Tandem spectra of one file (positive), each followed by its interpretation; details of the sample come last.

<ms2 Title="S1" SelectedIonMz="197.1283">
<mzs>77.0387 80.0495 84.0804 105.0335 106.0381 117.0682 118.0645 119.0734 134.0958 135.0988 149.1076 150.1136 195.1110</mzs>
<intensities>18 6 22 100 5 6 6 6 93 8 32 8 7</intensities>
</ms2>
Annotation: [M+H]+ of C10H16N2O2; best candidate, uncertain: alpha-Amino-1H-pyrrole-1-hexanoic acid, NC(CCCCn1cccc1)C(=O)O. Class: Carboxylic acids and derivatives. Confidence 0.52. Retention 1.7 min.
Possible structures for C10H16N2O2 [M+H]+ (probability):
  alpha-Amino-1H-pyrrole-1-hexanoic acid, NC(CCCCn1cccc1)C(=O)O, p=52%
  2-amino-6-(1H-pyrrol-2-yl)hexanoic acid, NC(CCCCc1ccc[nH]1)C(=O)O, p=5%
  none of these, p=43%
Peak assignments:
  149.1076 = C9H13N2+ loss of CH4O2
  134.0958 = C9H12N+ loss of CH5NO2
  118.0645 = C8H8N+ loss of C2H9NO2
  105.0335 = C7H5O+ loss of C3H12N2O
  84.0804 = C5H10N+
  80.0495 = C5H6N+
  77.0387 = C6H5+

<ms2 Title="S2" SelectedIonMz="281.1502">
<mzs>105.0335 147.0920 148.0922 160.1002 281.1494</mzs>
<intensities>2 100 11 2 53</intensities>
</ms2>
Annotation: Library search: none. Formula candidates: C14H21N2O4+, score 0.17. Retention 1.8 min.

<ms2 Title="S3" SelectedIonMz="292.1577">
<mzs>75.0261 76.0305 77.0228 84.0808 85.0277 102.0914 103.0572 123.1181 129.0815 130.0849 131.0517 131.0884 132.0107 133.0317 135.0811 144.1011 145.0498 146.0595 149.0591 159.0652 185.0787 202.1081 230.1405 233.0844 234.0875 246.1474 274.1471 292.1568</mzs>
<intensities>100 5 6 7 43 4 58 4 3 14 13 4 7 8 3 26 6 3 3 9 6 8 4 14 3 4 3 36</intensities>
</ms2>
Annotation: Best ion formula, uncertain: C13H26NO4S+. Confidence 0.76. Retention 2.8 min.
Peak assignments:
  292.1568 = C13H26NO4S+ (precursor)
  233.0844 = C10H17O4S+ loss of C3H9N
  159.0652 = C7H11O4+
  145.0498 = C6H9O4+
  144.1011 = C7H14NO2+
  133.0317 = C5H9O2S+
  132.0107 = C4H6NO2S+
  131.0517 = C6H11OS+
  103.0572 = C5H11S+
  85.0277 = C4H5O2+
  84.0808 = C5H10N+
  77.0228 = C2H5O3+
  75.0261 = C3H7S+

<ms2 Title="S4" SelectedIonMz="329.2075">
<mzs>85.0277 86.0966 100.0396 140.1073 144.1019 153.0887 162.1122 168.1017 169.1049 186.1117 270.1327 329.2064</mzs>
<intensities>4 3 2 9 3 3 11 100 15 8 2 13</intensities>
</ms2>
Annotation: C16H29N2O5+; most likely C16H28N2O5 as [M+H]+. No structure assigned. Confidence 0.81. Retention 2.4 min.
Possible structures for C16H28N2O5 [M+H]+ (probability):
  C[N+](C)(C)CC(CC(=O)[O-])OC(=O)CCC(=O)N1CCCCC1 (in silico), p=18%
  none of these, p=82%
Peak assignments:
  329.2064 = C16H29N2O5+ (precursor)
  186.1117 = C9H16NO3+
  168.1017 = C9H14NO2+
  162.1122 = C7H16NO3+
  140.1073 = C8H14NO+

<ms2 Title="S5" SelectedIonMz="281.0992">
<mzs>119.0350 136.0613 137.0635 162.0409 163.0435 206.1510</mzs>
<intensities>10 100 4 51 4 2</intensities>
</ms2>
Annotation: [M+H]+ of C10H12N6O4; best candidate, uncertain: 3-hydroxy-2-(7H-purin-6-ylcarbamoylamino)butanoic acid, CC(O)C(NC(=O)Nc1ncnc2nc[nH]c12)C(=O)O. Confidence 0.65. Retention 2.3 min.
Possible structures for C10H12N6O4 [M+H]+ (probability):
  3-hydroxy-2-(7H-purin-6-ylcarbamoylamino)butanoic acid, CC(O)C(NC(=O)Nc1ncnc2nc[nH]c12)C(=O)O, p=65%
  none of these, p=35%
Peak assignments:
  162.0409 = C6H4N5O+
  136.0613 = C5H6N5+
  119.0350 = C5H3N4+

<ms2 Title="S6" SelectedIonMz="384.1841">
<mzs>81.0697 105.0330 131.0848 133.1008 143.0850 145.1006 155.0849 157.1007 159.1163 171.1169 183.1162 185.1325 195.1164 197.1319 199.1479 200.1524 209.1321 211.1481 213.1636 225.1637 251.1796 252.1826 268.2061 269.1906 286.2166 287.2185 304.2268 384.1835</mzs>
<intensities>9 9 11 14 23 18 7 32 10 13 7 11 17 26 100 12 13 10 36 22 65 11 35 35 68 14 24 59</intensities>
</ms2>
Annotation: C19H30NO5S+; most likely C19H29NO5S as [M+H]+. No structure assigned. Class: Steroids and steroid derivatives. Confidence 0.87. Retention 2.7 min.
Peak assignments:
  384.1835 = C19H30NO5S+ (precursor)
  304.2268 = C19H30NO2+ loss of SO3
  286.2166 = C19H28NO+ loss of H2O4S
  225.1637 = C17H21+
  213.1636 = C16H21+
  211.1481 = C16H19+
  209.1321 = C16H17+
  199.1479 = C15H19+
  197.1319 = C15H17+
  195.1164 = C15H15+
  185.1325 = C14H17+
  183.1162 = C14H15+
  171.1169 = C13H15+
  159.1163 = C12H15+
  157.1007 = C12H13+
  155.0849 = C12H11+
  145.1006 = C11H13+
  143.0850 = C11H11+
  133.1008 = C10H13+
  131.0848 = C10H11+
  105.0330 = C7H5O+
  81.0697 = C6H9+

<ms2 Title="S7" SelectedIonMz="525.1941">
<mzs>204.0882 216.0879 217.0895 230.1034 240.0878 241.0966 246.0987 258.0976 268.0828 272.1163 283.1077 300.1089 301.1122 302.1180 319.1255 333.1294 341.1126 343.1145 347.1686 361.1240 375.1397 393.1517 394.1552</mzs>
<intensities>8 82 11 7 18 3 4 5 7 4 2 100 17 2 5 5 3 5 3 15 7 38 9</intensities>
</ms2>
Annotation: [M+H]+ of C21H28N6O10; best candidate, uncertain: COC(=O)NC(C(=O)OC)C(O)Cc1c(C)nc2n(C)c3c(ncn3C3OC(CO)C(O)C3O)c(=O)n12. Confidence 0.57. Retention 2.8 min.
Possible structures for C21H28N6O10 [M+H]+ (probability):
  COC(=O)NC(C(=O)OC)C(O)Cc1c(C)nc2n(C)c3c(ncn3C3OC(CO)C(O)C3O)c(=O)n12, p=57%
  none of these, p=43%
Peak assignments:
  393.1517 = C16H21N6O6+
  300.1089 = C14H14N5O3+
  272.1163 = C18H14N3+
  268.0828 = C13H10N5O2+
  240.0878 = C12H10N5O+
  230.1034 = C11H12N5O+
  216.0879 = C10H10N5O+
  204.0882 = C9H10N5O+

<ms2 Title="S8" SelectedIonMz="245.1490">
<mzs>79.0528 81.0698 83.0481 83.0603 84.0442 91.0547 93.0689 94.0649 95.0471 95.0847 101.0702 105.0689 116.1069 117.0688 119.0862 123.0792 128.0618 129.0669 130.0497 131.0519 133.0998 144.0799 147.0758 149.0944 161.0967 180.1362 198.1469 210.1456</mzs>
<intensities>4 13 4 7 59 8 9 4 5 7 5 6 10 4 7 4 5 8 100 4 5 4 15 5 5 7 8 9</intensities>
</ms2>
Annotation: Likely hexanoylglutamine, CCCCCC(=O)NC(CCC(N)=O)C(=O)O (C11H20N2O4, [M+H]+). Class: Carboxylic acids and derivatives. Confidence 0.74. Retention 2.6 min.
Possible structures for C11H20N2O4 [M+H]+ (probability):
  hexanoylglutamine, CCCCCC(=O)NC(CCC(N)=O)C(=O)O, p=74%
  none of these, p=26%
Peak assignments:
  147.0758 = C5H11N2O3+ from *NC(CCC(N)=O)C(=O)O
  130.0497 = C5H8NO3+ from *C(CCC(N)=O)C(=O)O
  123.0792 = C8H11O+
  119.0862 = C9H11+
  117.0688 = C9H9+
  116.1069 = C6H14NO+ from *NC(=O)CCCCC
  105.0689 = C8H9+
  101.0702 = C4H9N2O+
  95.0847 = C7H11+
  93.0689 = C7H9+
  91.0547 = C7H7+
  84.0442 = C4H6NO+
  83.0603 = C4H7N2+
  81.0698 = C6H9+

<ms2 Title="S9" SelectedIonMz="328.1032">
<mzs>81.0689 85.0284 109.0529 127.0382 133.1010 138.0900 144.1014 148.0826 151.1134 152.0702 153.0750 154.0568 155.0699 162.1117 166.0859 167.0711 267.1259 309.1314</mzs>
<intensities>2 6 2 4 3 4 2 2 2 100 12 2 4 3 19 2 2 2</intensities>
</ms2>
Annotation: [M+H]+ of C14H17NO8; probably Acetaminophen glucuronide, CC(=O)Nc1ccc(OC2OC(C(=O)O)C(O)C(O)C2O)cc1 or a near isomer. Class: Organooxygen compounds. Confidence 0.73. Retention 2.6 min.
Possible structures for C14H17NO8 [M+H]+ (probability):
  Acetaminophen glucuronide, CC(=O)Nc1ccc(OC2OC(C(=O)O)C(O)C(O)C2O)cc1, p=73%
  none of these, p=27%
Peak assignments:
  166.0859 = C9H12NO2+
  152.0702 = C8H10NO2+
  127.0382 = C6H7O3+
  85.0284 = C4H5O2+

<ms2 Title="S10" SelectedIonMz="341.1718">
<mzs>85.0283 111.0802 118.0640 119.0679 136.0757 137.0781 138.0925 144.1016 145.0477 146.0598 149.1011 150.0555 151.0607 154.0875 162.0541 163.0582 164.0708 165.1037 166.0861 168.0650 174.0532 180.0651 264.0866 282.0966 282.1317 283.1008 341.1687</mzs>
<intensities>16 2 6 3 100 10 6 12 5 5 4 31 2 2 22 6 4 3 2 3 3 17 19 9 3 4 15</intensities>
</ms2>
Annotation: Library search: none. No confident formula. Low-mass fragments fit 136.0757 C8H10NO+, 118.0640 C8H8N+, 85.0283 C4H5O2+. Commonly read as 136.0757 (tyrosine immonium), though other structures fit. Retention 2.7 min.

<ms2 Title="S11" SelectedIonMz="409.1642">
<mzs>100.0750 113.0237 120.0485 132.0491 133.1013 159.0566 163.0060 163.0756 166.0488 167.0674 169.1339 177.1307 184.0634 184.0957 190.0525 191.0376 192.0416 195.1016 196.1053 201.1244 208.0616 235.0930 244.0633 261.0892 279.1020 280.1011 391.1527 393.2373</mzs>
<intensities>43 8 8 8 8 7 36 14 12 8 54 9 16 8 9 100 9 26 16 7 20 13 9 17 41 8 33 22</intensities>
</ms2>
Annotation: C16H29N2O8S+; most likely C16H28N2O8S as [M+H]+. No structure assigned. Confidence 0.89. Retention 2.5 min.
Peak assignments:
  391.1527 = C16H27N2O7S+ loss of H2O
  261.0892 = C10H17N2O4S+
  244.0633 = C10H14NO4S+
  235.0930 = C8H15N2O6+
  208.0616 = C13H8N2O+•
  195.1016 = C11H15O3+
  191.0376 = C7H11O4S+
  190.0525 = C7H12NO3S+
  184.0957 = C9H14NO3+
  184.0634 = C5H14NO4S+
  177.1307 = C9H21OS+
  169.1339 = C9H17N2O+
  166.0488 = C8H8NO3+
  163.0756 = C10H11O2+
  163.0060 = C5H7O4S+
  133.1013 = C10H13+
  120.0485 = C4H10NOS+
  113.0237 = C5H5O3+
  100.0750 = C5H10NO+

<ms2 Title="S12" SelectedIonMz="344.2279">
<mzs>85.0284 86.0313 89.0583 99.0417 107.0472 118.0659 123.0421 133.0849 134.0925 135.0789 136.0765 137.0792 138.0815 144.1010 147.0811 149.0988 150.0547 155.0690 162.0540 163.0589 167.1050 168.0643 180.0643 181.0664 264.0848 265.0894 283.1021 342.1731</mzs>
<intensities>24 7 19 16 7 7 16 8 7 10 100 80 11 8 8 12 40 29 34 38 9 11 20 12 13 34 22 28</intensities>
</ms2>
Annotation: Best ion formula, uncertain: C14H34NO8+. A better scan would help confirm this. Retention 2.7 min.

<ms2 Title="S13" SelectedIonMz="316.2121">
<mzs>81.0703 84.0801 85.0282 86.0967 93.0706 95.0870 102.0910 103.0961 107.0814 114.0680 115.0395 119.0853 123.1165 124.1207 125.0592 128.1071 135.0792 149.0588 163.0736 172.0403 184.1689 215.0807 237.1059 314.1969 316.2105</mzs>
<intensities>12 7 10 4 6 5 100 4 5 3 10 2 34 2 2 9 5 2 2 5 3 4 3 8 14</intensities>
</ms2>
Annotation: C16H30NO5+; most likely C16H29NO5 as [M+H]+. No structure assigned. Confidence 0.88. Retention 2.5 min.
Possible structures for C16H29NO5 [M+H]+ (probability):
  COC(=O)CCC(=O)OCCN1C(C)(C)CC(O)CC1(C)C, p=11%
  CC1(C)CC(OC(=O)CCCC(=O)O)CC(C)(C)N1CCO (in silico), p=3%
  COC(=O)CCC(=O)OC1CC(C)(C)N(CCO)C(C)(C)C1 (in silico), p=3%
  none of these, p=83%
Peak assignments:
  316.2105 = C16H30NO5+ (precursor)
  135.0792 = C9H11O+
  128.1071 = C7H14NO+
  123.1165 = C9H15+
  115.0395 = C5H7O3+
  102.0910 = C5H12NO+
  93.0706 = C7H9+
  85.0282 = C4H5O2+
  84.0801 = C5H10N+
  81.0703 = C6H9+

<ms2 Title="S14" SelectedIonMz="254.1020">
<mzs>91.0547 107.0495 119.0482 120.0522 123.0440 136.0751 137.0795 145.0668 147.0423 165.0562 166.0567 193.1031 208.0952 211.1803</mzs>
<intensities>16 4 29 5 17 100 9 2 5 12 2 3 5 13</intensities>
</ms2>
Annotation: [M+H]+ of C12H15NO5; best candidate, uncertain: N-Lactoyl-tyrosine (N-Lac-Tyr), CC(O)C(=O)NC(Cc1ccc(O)cc1)C(=O)O. Class: Carboxylic acids and derivatives. Confidence 0.66. Retention 1.8 min.
Possible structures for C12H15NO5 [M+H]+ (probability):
  N-Lactoyl-tyrosine (N-Lac-Tyr), CC(O)C(=O)NC(Cc1ccc(O)cc1)C(=O)O, p=66%
  none of these, p=34%
Peak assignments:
  208.0952 = C11H14NO3+ loss of CH2O2
  165.0562 = C12H7N+•
  136.0751 = C8H10NO+
  123.0440 = C7H7O2+
  119.0482 = C8H7O+
  91.0547 = C7H7+

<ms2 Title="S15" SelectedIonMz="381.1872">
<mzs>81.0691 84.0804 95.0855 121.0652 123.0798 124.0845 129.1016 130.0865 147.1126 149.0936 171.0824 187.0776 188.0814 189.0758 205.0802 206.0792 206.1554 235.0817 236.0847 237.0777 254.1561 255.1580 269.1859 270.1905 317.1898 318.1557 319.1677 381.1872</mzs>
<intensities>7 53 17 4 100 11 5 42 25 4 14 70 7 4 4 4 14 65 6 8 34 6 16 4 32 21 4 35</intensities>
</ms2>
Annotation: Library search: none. Formula candidates: C16H33N2O4S2+, score 0.18. Low-mass fragments fit 147.1126 C6H15N2O2+, 130.0865 C6H12NO2+, 95.0855 C7H11+, 84.0804 C5H10N+, 81.0691 C6H9+. Commonly read as 84.0804 (lysine or pipecolate immonium), though other structures fit. Retention 2.6 min.

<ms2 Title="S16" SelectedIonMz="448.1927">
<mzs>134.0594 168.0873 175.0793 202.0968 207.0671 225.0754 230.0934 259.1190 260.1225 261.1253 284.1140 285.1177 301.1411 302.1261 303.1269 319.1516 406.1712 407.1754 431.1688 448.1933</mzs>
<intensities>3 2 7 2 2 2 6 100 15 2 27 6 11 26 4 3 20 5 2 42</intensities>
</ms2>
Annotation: [M+H]+ of C19H25N7O6; best candidate, uncertain: NC1=NC2NCC(CNc3ccc(C(=O)NC(CCC(=O)O)C(=O)O)cc3)NC2C(=O)N1. Class: Carboxylic acids and derivatives. Confidence 0.57. Retention 2.2 min.
Possible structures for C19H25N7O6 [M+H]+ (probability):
  NC1=NC2NCC(CNc3ccc(C(=O)NC(CCC(=O)O)C(=O)O)cc3)NC2C(=O)N1, p=57%
  none of these, p=43%
Peak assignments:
  448.1933 = C19H26N7O6+ (precursor)
  406.1712 = C18H24N5O6+ loss of CH2N2
  284.1140 = C14H14N5O2+
  259.1190 = C13H15N4O2+

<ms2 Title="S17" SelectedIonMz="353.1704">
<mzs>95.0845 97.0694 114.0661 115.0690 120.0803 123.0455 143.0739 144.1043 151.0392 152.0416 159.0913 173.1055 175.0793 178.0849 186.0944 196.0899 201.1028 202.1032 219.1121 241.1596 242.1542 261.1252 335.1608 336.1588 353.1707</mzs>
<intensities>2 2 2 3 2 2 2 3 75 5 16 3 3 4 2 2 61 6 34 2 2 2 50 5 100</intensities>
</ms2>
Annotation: C17H25N2O6+; most likely C17H24N2O6 as [M+H]+. No structure assigned. Confidence 0.90. Retention 2.3 min.
Peak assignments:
  353.1707 = C17H25N2O6+ (precursor)
  335.1608 = C17H23N2O5+ loss of H2O
  219.1121 = C12H15N2O2+
  201.1028 = C12H13N2O+
  178.0849 = C10H12NO2+
  159.0913 = C10H11N2+
  151.0392 = C8H7O3+

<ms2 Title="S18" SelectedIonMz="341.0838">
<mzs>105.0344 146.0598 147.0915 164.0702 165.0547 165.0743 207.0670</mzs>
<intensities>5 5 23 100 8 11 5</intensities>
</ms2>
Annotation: The ion is C13H18NaO9+. This ion alone may not settle the call. Much of the strong signal is not assigned to this ion. Retention 1.8 min.

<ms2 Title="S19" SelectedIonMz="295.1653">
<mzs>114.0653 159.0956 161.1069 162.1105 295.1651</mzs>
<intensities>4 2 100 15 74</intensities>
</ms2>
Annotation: Best ion formula, uncertain: C15H23N2O4+. Confidence 0.57. Retention 2.2 min.
Peak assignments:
  295.1651 = C15H23N2O4+ (precursor)
  161.1069 = C10H13N2+

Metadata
Organism: Homo sapiens
Mass spectrometer: maXis
This injection: treatment: before probiotic supplement; method: C18 RP-UHPLC, positive, Bruker maXis Impact; clinical group: pregnant; material: urine
Title: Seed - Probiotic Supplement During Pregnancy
